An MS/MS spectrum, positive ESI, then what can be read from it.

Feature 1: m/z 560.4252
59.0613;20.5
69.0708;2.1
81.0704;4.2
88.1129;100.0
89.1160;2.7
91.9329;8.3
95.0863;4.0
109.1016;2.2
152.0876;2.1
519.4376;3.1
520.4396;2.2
Ranked ion formulas (unconfirmed): C31H52F2N7+, score 0.50; C28H53F3N7O+, score 0.50. Low-mass fragments fit 88.1129 C5H14N+, 59.0613 C2H7N2+. RT 7.4 min.

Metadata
Species: Homo sapiens
Instrument: Q-Exactive
Preparation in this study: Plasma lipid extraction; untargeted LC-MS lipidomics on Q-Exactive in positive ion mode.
Clinical group: normal control
Method: positive mode LC-MS, Q-Exactive
Material: plasma
Data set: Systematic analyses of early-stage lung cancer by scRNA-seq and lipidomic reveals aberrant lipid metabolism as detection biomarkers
